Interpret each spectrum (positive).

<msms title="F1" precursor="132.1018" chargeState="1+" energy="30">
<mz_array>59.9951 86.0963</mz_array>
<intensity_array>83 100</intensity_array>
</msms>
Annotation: C6H14NO2+; most likely C6H13NO2 as [M+H]+. No structure assigned. Likely class: Carboxylic acids and derivatives. This scan alone may not settle the call. tR 7.3 min.
Structure candidates for C6H13NO2 [M+H]+, most likely first: Leucine, CC(C)CC(N)C(=O)O: 0.25; Isoleucine, CCC(C)C(N)C(=O)O: 0.06; not listed: 0.69
Peak formulas, by exact mass: 86.0963 C5H12N+

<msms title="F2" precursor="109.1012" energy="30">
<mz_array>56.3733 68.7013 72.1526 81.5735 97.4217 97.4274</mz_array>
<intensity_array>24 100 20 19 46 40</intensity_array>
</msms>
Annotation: Best ion formula, uncertain: C8H13+. May be an in-source fragment. Much of the strong signal is not assigned to this ion. tR 7.4 min.

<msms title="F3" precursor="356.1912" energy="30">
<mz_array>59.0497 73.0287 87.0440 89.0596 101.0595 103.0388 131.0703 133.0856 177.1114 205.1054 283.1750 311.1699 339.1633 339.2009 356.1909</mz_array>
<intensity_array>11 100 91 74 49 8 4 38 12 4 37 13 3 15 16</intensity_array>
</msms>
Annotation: C14H30NO9+; most likely C14H26O9 as [M+NH4]+. No structure assigned. This scan alone may not settle the call. The spectrum may be mixed. tR 7.4 min.
Peak formulas, by exact mass: 356.1909 precursor; 311.1699 C13H27O8+; 283.1750 C12H27O7+; 177.1114 C8H17O4+; 131.0703 C6H11O3+; 103.0388 C4H7O3+; 101.0595 C5H9O2+; 89.0596 C4H9O2+; 87.0440 C4H7O2+; 73.0287 C3H5O2+; 59.0497 C3H7O+

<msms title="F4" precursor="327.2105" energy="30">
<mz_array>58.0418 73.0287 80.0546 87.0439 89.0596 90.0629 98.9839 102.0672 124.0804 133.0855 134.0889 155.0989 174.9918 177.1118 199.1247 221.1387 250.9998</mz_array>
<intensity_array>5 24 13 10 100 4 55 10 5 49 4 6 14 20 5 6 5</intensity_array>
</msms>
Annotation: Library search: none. No confident formula. Fragments with one fitting formula: 89.0596 C4H9O2+, 87.0439 C4H7O2+, 73.0287 C3H5O2+. The spectrum may be mixed. tR 7.4 min.

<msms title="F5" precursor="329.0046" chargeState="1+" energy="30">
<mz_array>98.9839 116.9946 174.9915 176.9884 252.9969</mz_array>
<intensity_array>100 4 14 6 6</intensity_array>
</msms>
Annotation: Composition C9H19Cl3O4P+; not identified further. Likely class: Organic phosphoric acids and derivatives. The selected precursor is its M+2 isotope peak. tR 7.4 min.

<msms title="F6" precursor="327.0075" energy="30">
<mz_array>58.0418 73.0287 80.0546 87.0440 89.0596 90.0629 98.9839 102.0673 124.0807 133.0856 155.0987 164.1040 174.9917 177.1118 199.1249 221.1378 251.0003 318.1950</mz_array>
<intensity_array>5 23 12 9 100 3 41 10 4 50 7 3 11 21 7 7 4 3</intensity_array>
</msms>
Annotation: Composition C9H19Cl3O4P+; not identified further. This scan alone may not settle the call. The spectrum may be mixed. tR 7.4 min.

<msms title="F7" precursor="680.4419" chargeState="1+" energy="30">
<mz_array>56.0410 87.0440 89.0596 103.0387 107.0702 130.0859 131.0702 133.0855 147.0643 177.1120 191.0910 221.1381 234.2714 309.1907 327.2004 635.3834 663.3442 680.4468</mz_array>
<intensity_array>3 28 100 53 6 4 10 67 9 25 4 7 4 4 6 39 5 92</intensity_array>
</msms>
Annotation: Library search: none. No confident formula. Neutral losses: C2H7N to 635.3834. Fragments with one fitting formula: 131.0702 C6H11O3+, 107.0702 C4H11O3+, 103.0387 C4H7O3+, 89.0596 C4H9O2+, 87.0440 C4H7O2+. tR 7.4 min.

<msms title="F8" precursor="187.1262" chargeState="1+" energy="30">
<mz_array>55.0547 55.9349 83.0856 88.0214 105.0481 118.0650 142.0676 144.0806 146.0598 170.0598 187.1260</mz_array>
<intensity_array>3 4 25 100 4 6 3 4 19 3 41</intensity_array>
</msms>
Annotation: Tentatively 3-cyclohexyl-1,1-dimethylthiourea, CN(C)C(=S)NC1CCCCC1 or a related isomer (C9H18N2S, [M+H]+). tR 7.4 min.
Structure candidates for C9H18N2S [M+H]+, most likely first: 3-cyclohexyl-1,1-dimethylthiourea, CN(C)C(=S)NC1CCCCC1: 0.46; not listed: 0.54
Peak formulas, by exact mass: 187.1260 precursor; 88.0214 C3H6NS+; 83.0856 C6H11+

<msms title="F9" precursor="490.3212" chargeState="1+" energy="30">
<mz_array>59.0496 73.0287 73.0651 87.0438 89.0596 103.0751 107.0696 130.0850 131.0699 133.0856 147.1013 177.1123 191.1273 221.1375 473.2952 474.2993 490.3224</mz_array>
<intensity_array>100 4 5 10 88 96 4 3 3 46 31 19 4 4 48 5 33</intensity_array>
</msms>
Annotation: Likely COCCOCCOCCOCCOCCOCCOCCOCCOCCOCCO (C21H44O11, [M+NH4]+). Likely class: Organooxygen compounds. tR 7.4 min.
Structure candidates for C21H44O11 [M+NH4]+, most likely first: COCCOCCOCCOCCOCCOCCOCCOCCOCCOCCO: 0.73; not listed: 0.27
Peak formulas, by exact mass: 490.3224 precursor; 473.2952 C21H45O11+; 221.1375 C10H21O5+; 191.1273 C9H19O4+; 177.1123 C8H17O4+; 147.1013 C7H15O3+; 107.0696 C4H11O3+; 103.0751 C5H11O2+; 89.0596 C4H9O2+; 87.0438 C4H7O2+; 73.0651 C4H9O+; 73.0287 C3H5O2+; 59.0496 C3H7O+

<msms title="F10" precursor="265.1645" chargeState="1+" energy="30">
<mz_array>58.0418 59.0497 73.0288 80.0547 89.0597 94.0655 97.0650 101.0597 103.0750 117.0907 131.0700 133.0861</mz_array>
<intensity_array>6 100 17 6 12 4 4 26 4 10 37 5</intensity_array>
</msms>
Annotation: [M+H]+ of C12H24O6; best candidate, uncertain: 18-Crown-6, C1COCCOCCOCCOCCOCCO1. Likely class: Organooxygen compounds. tR 7.4 min.
Structure candidates for C12H24O6 [M+H]+, most likely first: 18-Crown-6, C1COCCOCCOCCOCCOCCO1: 0.61; 1,3,6,9,12,15-hexaoxacyclooctadecane, C1COCCOCCOCCOCCOCOC1: 0.12; not listed: 0.27
Peak formulas, by exact mass: 131.0700 C6H11O3+; 117.0907 C6H13O2+; 101.0597 C5H9O2+; 89.0597 C4H9O2+; 73.0288 C3H5O2+; 59.0497 C3H7O+

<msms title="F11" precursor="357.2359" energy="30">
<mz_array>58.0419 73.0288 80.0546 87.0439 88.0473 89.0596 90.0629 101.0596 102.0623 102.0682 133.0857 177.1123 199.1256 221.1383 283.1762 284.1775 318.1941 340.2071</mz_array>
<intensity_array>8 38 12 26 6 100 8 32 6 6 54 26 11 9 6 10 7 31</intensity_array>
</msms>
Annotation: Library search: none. No confident formula. Fragments with one fitting formula: 101.0596 C5H9O2+, 89.0596 C4H9O2+, 87.0439 C4H7O2+, 73.0288 C3H5O2+. tR 7.4 min.

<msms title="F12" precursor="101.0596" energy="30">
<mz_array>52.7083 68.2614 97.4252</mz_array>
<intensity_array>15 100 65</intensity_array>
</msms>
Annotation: Best ion formula, uncertain: C5H9O2+. May be an in-source fragment. Much of the strong signal is not assigned to this ion. tR 7.4 min.

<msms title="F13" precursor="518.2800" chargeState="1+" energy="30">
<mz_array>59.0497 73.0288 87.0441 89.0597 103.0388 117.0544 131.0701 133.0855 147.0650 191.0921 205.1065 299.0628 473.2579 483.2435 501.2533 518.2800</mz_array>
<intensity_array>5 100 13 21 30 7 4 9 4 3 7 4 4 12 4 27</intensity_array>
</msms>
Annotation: C21H44NO13+; most likely C21H40O13 as [M+NH4]+. No structure assigned. Likely class: Carboxylic acids and derivatives. tR 7.4 min.
Structure candidates for C21H40O13 [M+NH4]+, most likely first: O=COCCOCCOCCOCCOCCOCCOCCOCCOCCOCC(=O)O (in silico): 0.12; COC(=O)COCCOCCOCCOCCOCCOCCOCCOCCOCC(=O)O: 0.05; not listed: 0.83
Peak formulas, by exact mass: 518.2800 precursor; 483.2435 C21H39O12+; 473.2579 C20H41O12+; 205.1065 C9H17O5+; 147.0650 C6H11O4+; 117.0544 C5H9O3+; 103.0388 C4H7O3+; 89.0597 C4H9O2+; 87.0441 C4H7O2+; 73.0288 C3H5O2+; 59.0497 C3H7O+

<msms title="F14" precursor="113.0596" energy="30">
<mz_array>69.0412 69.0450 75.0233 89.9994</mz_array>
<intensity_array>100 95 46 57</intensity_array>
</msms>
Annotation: Best ion formula, uncertain: C6H9O2+. Much of the strong signal is not assigned to this ion. The spectrum may be mixed. tR 7.4 min.

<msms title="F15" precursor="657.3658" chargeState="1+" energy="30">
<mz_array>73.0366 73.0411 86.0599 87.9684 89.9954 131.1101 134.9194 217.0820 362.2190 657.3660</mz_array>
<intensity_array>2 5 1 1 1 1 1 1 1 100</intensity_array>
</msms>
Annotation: Composition C28H58NaO15+; not identified further. This ion alone may not settle the call. tR 7.4 min.

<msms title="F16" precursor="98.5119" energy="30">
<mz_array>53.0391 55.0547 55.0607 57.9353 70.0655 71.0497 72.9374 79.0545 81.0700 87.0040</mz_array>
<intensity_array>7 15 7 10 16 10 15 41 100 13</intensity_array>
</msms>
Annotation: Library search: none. No confident formula. tR 7.5 min.

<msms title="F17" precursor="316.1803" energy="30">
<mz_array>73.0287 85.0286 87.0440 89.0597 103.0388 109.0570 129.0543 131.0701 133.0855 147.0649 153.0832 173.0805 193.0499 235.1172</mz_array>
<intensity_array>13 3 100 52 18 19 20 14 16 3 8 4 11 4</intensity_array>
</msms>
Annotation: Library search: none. No confident formula. Fragments with one fitting formula: 103.0388 C4H7O3+, 89.0597 C4H9O2+, 87.0440 C4H7O2+, 73.0287 C3H5O2+. tR 7.5 min.

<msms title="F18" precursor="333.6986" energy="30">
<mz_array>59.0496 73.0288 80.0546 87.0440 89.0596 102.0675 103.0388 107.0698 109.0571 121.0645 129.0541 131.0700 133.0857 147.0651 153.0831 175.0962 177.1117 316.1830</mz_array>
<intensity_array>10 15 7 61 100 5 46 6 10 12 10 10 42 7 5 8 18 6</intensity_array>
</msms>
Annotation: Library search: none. No confident formula. Fragments with one fitting formula: 131.0700 C6H11O3+, 129.0541 C6H9O3+, 121.0645 C8H9O+, 107.0698 C4H11O3+, 103.0388 C4H7O3+, 89.0596 C4H9O2+, 87.0440 C4H7O2+, 73.0288 C3H5O2+, 59.0496 C3H7O+. tR 7.5 min.

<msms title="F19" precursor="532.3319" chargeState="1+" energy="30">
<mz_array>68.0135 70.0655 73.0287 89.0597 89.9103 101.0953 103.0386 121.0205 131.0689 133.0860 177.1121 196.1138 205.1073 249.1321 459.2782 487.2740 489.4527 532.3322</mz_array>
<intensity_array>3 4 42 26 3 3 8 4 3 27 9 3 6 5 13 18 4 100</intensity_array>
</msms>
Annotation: Best ion formula, uncertain: C23H50NO12+. tR 7.5 min.
Structure candidates for C23H46O12 [M+NH4]+, most likely first: CCOC(=O)CCOCCOCCOCCOCCOCCOCCOCCOCCOCCO: 0.10; OCCOCCOCCOCCOCCOCCOCCOCCOCCOCCOCC1CO1: 0.10; O=CCCOCCOCCOCCOCCOCCOCCOCCOCCOCCOCCO (in silico): 0.04; not listed: 0.76
Peak formulas, by exact mass: 532.3322 precursor; 487.2740 C21H43O12+; 459.2782 C20H43O11+; 249.1321 C11H21O6+; 205.1073 C9H17O5+; 177.1121 C8H17O4+; 103.0386 C4H7O3+; 101.0953 C6H13O+; 89.0597 C4H9O2+; 73.0287 C3H5O2+

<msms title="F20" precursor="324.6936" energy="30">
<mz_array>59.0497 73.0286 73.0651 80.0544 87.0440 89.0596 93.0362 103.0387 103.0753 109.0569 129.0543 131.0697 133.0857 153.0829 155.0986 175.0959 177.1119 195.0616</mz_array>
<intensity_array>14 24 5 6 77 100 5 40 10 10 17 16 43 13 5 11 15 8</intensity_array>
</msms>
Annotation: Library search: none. No confident formula. Fragments with one fitting formula: 103.0753 C5H11O2+, 103.0387 C4H7O3+, 89.0596 C4H9O2+, 87.0440 C4H7O2+, 73.0651 C4H9O+, 73.0286 C3H5O2+, 59.0497 C3H7O+. The spectrum may be mixed. tR 7.5 min.

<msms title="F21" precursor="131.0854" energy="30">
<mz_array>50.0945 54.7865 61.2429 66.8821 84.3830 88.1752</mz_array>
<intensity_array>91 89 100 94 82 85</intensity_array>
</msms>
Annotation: Best ion formula, uncertain: C10H11+. May be an in-source fragment. Much of the strong signal is not assigned to this ion. tR 7.5 min.

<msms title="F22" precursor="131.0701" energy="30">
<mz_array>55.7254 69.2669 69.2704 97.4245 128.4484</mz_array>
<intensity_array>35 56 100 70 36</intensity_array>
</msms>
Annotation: Best ion formula, uncertain: C6H11O3+. This scan alone may not settle the call. Much of the strong signal is not assigned to this ion. The spectrum may be mixed. tR 7.5 min.

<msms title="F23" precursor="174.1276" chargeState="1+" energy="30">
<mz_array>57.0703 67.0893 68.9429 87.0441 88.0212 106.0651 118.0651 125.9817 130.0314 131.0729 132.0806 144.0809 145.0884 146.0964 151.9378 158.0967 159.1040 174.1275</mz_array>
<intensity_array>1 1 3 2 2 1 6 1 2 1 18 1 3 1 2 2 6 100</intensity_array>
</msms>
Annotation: [M+H]+ of C12H15N; best candidate, uncertain: 2,2,4-Trimethyl-1,2-dihydroquinoline, CC1=CC(C)(C)Nc2ccccc21. Likely class: Quinolines and derivatives. tR 7.5 min.
Structure candidates for C12H15N [M+H]+, most likely first: 2,2,4-Trimethyl-1,2-dihydroquinoline, CC1=CC(C)(C)Nc2ccccc21: 0.63; not listed: 0.37
Peak formulas, by exact mass: 174.1275 precursor; 159.1040 C11H13N+•; 158.0967 C11H12N+; 146.0964 C10H12N+; 145.0884 C10H11N+•; 144.0809 C10H10N+; 132.0806 C9H10N+; 118.0651 C8H8N+; 106.0651 C7H8N+; 57.0703 C4H9+

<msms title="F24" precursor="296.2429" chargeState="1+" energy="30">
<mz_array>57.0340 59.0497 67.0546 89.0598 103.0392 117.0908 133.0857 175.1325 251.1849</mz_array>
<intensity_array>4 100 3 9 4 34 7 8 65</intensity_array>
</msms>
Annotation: C14H34NO5+; most likely C14H30O5 as [M+NH4]+. No structure assigned. tR 7.5 min.
Structure candidates for C14H30O5 [M+NH4]+, most likely first: CCOCC(C)OCC(C)OCC(C)OCC(C)O: 0.27; 2-[2-[2-(2-ethoxypropoxy)propoxy]propoxy]propan-1-ol, CCOC(C)COC(C)COC(C)COC(C)CO: 0.08; CCOCCCOCCCOCCCOCCCO (in silico): 0.03; not listed: 0.62
Peak formulas, by exact mass: 251.1849 C12H27O5+; 117.0908 C6H13O2+; 103.0392 C4H7O3+; 89.0598 C4H9O2+; 59.0497 C3H7O+

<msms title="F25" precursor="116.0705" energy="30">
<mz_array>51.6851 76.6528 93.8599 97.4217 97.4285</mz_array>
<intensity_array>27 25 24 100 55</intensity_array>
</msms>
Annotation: Composition C5H10NO2+; not identified further. May be an in-source fragment. Much of the strong signal is not assigned to this ion. tR 7.5 min.

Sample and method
Acquired on: Thermo Scientific Q Exactive Plus
MassIVE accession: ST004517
